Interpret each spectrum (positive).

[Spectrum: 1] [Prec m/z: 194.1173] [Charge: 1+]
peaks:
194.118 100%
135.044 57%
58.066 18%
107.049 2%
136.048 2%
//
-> Tentatively (4-carboxyphenyl)methyl-trimethylazanium, C[N+](C)(C)Cc1ccc(C(=O)O)cc1 (C11H16NO2, [M]+). Estimated probability 0.58. Retention time: 379 s.
Assigned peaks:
- 58.066 = C3H8N+
- 107.049 = C7H7O+ (C4H9NO lost)
- 135.044 = C8H7O2+ (C3H9N lost)
- 194.118 = precursor
Candidates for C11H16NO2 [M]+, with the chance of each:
- (4-carboxyphenyl)methyl-trimethylazanium, C[N+](C)(C)Cc1ccc(C(=O)O)cc1 0.58
- (3-carboxyphenyl)methyl-trimethylazanium, C[N+](C)(C)Cc1cccc(C(=O)O)c1 0.06
- something else 0.36

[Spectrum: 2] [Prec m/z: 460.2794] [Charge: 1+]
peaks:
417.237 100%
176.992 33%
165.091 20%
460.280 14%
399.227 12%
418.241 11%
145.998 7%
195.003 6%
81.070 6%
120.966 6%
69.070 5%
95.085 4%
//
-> A weak lead: LPE O-16:1, C21H44NO6P, [M+Na]+. Estimated probability 0.53. Retention time: 380 s.
Assigned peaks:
- 69.070 = C5H9+
- 81.070 = C6H9+
- 95.085 = C7H11+
- 145.998 = C2H6NNaO3P+
- 165.091 = C10H13O2+
- 176.992 = C3H7NaO5P+
- 195.003 = C3H9NaO6P+
- 399.227 = C19H37NaO5P+ (C2H7NO lost)
- 417.237 = C19H39NaO6P+ (C2H5N lost)
- 460.280 = precursor

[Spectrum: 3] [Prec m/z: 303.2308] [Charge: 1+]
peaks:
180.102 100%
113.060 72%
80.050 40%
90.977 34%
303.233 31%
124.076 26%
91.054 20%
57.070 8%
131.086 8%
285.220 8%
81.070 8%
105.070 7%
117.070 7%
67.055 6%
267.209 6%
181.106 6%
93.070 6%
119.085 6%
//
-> Ion formula C20H31O2+; adduct and structure open. Retention time: 380 s.

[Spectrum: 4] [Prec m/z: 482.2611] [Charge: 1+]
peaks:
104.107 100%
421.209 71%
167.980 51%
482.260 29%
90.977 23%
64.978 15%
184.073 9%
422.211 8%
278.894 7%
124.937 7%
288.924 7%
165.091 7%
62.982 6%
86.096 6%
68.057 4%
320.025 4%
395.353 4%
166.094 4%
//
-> Small ions: 165.091 C10H13O2+, 104.107 C5H14NO+, 86.096 C5H12N+. Often a marker: 104.107 (choline); isomers are possible. No confident formula. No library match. Retention time: 380 s.

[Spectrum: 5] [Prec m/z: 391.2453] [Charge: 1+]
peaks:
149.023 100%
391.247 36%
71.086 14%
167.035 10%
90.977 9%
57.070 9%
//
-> Ion formula probably C21H36NaO5+. The call may need more than this one scan. Estimated probability 0.66. Retention time: 382 s.
Assigned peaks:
- 57.070 = C4H9+
- 71.086 = C5H11+
- 149.023 = C8H5O3+
- 167.035 = C8H7O4+
- 391.247 = precursor
Candidates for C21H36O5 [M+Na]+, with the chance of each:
- 1,2r-diacetoxy-4r-hydroxy-n-heptadeca-16-yne, C#CCCCCCCCCCCCC(O)CC(COC(C)=O)OC(C)=O 0.06
- [(2R,4R)-2-acetyloxy-1-hydroxyheptadec-16-yn-4-yl] acetate, C#CCCCCCCCCCCCC(CC(CO)OC(C)=O)OC(C)=O 0.06
- 1,4r-diacetoxy-2r-hydroxy-n-heptadec-16-yne, C#CCCCCCCCCCCCC(CC(O)COC(C)=O)OC(C)=O 0.03
- something else 0.85

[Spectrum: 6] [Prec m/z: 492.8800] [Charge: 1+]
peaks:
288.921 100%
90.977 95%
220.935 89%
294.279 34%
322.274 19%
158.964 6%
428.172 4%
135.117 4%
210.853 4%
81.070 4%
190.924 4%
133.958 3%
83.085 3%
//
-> Likely inorganic or metal-containing ion. Estimated probability 0.80. Retention time: 382 s.

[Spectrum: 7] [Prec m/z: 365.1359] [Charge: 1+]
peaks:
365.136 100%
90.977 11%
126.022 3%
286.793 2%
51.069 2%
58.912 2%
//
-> Ion formula probably C20H22NaO5+. A better scan would help confirm this. Retention time: 383 s.

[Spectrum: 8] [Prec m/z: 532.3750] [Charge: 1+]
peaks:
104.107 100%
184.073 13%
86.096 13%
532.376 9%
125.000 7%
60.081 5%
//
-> A weak lead: LPC O-20:3, C28H54NO6P, [M+H]+. Estimated probability 0.80. Retention time: 384 s.
Assigned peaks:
- 60.081 = C3H10N+
- 86.096 = C5H12N+
- 104.107 = C5H14NO+
- 125.000 = C2H6O4P+
- 184.073 = C5H15NO4P+
- 532.376 = precursor

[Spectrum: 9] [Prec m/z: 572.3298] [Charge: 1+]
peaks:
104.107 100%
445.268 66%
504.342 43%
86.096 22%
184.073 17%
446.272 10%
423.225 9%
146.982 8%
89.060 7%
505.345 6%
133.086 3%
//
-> Small ions: 104.107 C5H14NO+, 89.060 C4H9O2+, 86.096 C5H12N+. Often a marker: 104.107 (choline); isomers are possible. No confident formula. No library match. Retention time: 386 s.

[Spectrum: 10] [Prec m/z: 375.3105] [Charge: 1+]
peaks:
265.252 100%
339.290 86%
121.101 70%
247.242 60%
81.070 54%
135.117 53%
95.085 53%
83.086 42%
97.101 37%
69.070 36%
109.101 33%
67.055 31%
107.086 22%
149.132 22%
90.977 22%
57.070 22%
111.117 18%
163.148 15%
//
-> Probably MG 18:0;O, C21H42O5, as [M+H]+. Estimated probability 0.87. Retention time: 386 s.
Assigned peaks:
- 57.070 = C4H9+
- 67.055 = C5H7+
- 69.070 = C5H9+
- 81.070 = C6H9+
- 83.086 = C6H11+
- 95.085 = C7H11+
- 97.101 = C7H13+
- 107.086 = C8H11+
- 109.101 = C8H13+
- 111.117 = C8H15+
- 121.101 = C9H13+
- 135.117 = C10H15+
- 149.132 = C11H17+
- 163.148 = C12H19+
- 247.242 = C18H31+
- 265.252 = C18H33O+
- 339.290 = C21H39O3+ (2 H2O lost)

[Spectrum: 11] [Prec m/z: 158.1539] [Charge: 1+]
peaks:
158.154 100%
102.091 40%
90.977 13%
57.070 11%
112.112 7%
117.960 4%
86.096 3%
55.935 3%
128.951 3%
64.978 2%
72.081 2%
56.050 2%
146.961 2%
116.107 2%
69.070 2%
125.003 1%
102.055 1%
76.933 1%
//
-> Ion C9H20NO+, likely [M+H]+ of C9H19NO; structure open. Estimated probability 0.89. Retention time: 387 s.
Assigned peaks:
- 56.050 = C3H6N+
- 57.070 = C4H9+
- 72.081 = C4H10N+ (C5H10O lost)
- 86.096 = C5H12N+ (C4H8O lost)
- 102.091 = C5H12NO+ (C4H8 lost)
- 112.112 = C7H14N+ (C2H6O lost)
- 158.154 = precursor

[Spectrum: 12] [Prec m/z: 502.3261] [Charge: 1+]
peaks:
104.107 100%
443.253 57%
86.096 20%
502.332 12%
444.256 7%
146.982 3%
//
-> Ion C24H50NNaO6P+, likely [M+Na]+ of C24H50NO6P; structure open. Likely class: Glycerophospholipids. Estimated probability 1.00. Retention time: 387 s.
Assigned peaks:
- 86.096 = C5H12N+
- 104.107 = C5H14NO+
- 443.253 = C21H41NaO6P+ (C3H9N lost)
- 502.332 = precursor

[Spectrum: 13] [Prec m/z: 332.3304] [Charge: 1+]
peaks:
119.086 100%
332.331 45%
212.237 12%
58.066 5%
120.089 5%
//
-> [M]+ of C23H42N; probably dodecyl-[(4-ethylphenyl)methyl]-dimethylazanium, CCCCCCCCCCCC[N+](C)(C)Cc1ccc(CC)cc1 or a near isomer. Likely class: Benzene and substituted derivatives. Estimated probability 0.72. Retention time: 390 s.
Assigned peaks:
- 58.066 = C3H8N+
- 119.086 = C9H11+
- 212.237 = C14H30N+
- 332.331 = precursor
Candidates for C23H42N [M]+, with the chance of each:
- dodecyl-[(4-ethylphenyl)methyl]-dimethylazanium, CCCCCCCCCCCC[N+](C)(C)Cc1ccc(CC)cc1 0.72
- something else 0.28

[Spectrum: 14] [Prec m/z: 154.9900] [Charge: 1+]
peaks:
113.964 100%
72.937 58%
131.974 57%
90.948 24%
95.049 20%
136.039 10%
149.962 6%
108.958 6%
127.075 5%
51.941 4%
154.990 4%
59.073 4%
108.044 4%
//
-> Likely inorganic or metal-containing ion. Estimated probability 0.80. Retention time: 390 s.

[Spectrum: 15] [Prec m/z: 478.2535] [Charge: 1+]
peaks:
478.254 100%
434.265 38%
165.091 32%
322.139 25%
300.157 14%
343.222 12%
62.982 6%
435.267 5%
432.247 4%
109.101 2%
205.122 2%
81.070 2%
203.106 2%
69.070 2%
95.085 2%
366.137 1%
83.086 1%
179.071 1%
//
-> Mass differences fit CO2 to 434.265, CH2O2 to 432.247. Small ions: 109.101 C8H13+, 81.070 C6H9+, 69.070 C5H9+. Ranked ion formulas (unconfirmed): C24H36N3O7+ (88% of fragment height). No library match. Retention time: 392 s.

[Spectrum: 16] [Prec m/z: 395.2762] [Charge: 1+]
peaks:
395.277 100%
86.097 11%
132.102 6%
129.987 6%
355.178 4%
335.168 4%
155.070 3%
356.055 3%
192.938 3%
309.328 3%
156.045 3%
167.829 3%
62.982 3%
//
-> Small ions: 132.102 C6H14NO2+, 86.097 C5H12N+. Often a marker: 86.097 (leucine or isoleucine immonium); isomers are possible. No confident formula. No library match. Retention time: 393 s.

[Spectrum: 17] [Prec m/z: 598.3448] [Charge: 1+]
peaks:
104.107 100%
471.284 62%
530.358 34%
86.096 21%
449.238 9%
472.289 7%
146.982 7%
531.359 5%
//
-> Small ions: 104.107 C5H14NO+, 86.096 C5H12N+. Often a marker: 104.107 (choline), 86.096 (leucine or isoleucine immonium); isomers are possible. No confident formula. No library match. Retention time: 395 s.

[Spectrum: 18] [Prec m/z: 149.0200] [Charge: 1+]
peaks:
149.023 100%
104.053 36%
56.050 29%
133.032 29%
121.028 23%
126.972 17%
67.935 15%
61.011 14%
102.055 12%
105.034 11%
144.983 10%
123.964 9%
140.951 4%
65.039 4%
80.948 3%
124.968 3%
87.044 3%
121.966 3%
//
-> Likely inorganic or metal-containing ion. A better scan would help confirm this. Estimated probability 0.78. Retention time: 395 s.

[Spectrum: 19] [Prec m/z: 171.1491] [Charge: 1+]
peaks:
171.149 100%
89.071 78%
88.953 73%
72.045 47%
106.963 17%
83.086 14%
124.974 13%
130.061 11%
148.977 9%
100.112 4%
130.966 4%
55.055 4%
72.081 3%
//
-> Ion C9H19N2O+, likely [M+H]+ of C9H18N2O; structure open. Estimated probability 0.87. Retention time: 396 s.
Assigned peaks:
- 55.055 = C4H7+
- 72.045 = C3H6NO+ (C6H13N lost)
- 83.086 = C6H11+ (C3H8N2O lost)
- 89.071 = C3H9N2O+ (C6H10 lost)
- 100.112 = C6H14N+ (C3H5NO lost)
- 171.149 = precursor
Candidates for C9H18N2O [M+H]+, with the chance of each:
- 3-Cyclohexyl-1,1-dimethylurea, CN(C)C(=O)NC1CCCCC1 0.31
- 1-Cyclohexyl-3-ethylurea, CCNC(=O)NC1CCCCC1 0.04
- something else 0.65

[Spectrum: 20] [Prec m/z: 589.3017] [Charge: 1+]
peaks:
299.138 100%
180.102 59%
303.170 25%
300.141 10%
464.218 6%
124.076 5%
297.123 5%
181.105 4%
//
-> Tentatively C=CC1=C(C)C(Cc2[nH]c(Cc3[nH]c(C=C4NC(=O)C(C)=C4CC)c(C)c3CCC(=O)O)c(CCC(=O)O)c2C)NC1=O or a related isomer (C33H40N4O6, [M+H]+). Likely class: Tetrapyrroles and derivatives. Estimated probability 0.51. Retention time: 397 s.
Assigned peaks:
- 124.076 = C7H10NO+
- 180.102 = C10H14NO2+
- 297.123 = C17H17N2O3+
- 299.138 = C17H19N2O3+
- 303.170 = C17H23N2O3+
- 464.218 = C26H30N3O5+

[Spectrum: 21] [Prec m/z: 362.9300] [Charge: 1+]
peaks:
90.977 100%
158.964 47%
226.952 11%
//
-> Probably not a sample metabolite as such: salt cluster ion, C2H9O10SNa6+. Estimated probability 0.97. Retention time: 397 s.

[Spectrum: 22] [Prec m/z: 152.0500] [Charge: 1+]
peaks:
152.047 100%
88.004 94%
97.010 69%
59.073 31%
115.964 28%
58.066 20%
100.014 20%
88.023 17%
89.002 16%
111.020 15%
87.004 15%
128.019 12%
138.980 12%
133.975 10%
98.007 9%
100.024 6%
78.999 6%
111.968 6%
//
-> Small ions: 58.066 C3H8N+. No confident formula. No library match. Retention time: 398 s.

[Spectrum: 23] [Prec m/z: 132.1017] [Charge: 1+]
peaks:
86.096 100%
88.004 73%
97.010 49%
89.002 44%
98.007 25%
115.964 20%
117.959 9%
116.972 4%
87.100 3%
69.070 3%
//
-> Tentatively Leucine, CC(C)CC(N)C(=O)O or a related isomer (C6H13NO2, [M+H]+). Much of the strong signal is not assigned to this ion. Retention time: 398 s.

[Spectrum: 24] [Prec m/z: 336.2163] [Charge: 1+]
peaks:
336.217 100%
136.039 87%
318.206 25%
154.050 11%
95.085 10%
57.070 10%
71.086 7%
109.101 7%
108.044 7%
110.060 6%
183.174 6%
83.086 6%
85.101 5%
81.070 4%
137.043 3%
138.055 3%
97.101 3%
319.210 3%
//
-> Tentatively 5-(dodecanoylamino)-2-hydroxybenzoic acid, CCCCCCCCCCCC(=O)Nc1ccc(O)c(C(=O)O)c1 or a related isomer (C19H29NO4, [M+H]+). Likely class: Benzene and substituted derivatives. Estimated probability 0.64. Retention time: 399 s.
Assigned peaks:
- 57.070 = C4H9+
- 71.086 = C5H11+
- 81.070 = C6H9+
- 83.086 = C6H11+
- 85.101 = C6H13+
- 95.085 = C7H11+
- 108.044 = C6H6NO+
- 109.101 = C8H13+
- 110.060 = C6H8NO+
- 136.039 = C7H6NO2+
- 154.050 = C7H8NO3+
- 183.174 = C12H23O+
- 318.206 = C19H28NO3+ (H2O lost)
- 336.217 = precursor
Candidates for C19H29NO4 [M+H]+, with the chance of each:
- 5-(dodecanoylamino)-2-hydroxybenzoic acid, CCCCCCCCCCCC(=O)Nc1ccc(O)c(C(=O)O)c1 0.64
- something else 0.36

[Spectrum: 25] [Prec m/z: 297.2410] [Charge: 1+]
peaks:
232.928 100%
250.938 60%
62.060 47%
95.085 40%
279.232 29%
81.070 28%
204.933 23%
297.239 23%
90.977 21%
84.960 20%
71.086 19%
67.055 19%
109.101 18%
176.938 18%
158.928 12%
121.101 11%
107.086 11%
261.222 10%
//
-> Ion formula C18H33O3+; adduct and structure open. Much of the strong signal is not assigned to this ion. Retention time: 400 s.

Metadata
Organism or sample type: Homo sapiens
Acquired on: Q Exactive
Preparation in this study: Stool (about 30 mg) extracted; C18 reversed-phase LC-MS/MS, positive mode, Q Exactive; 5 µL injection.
Sample: method: C18 reversed-phase, positive mode, Q Exactive; clinical group: inflammatory bowel disease; material: feces
Data set: SEED - Hyperbaric
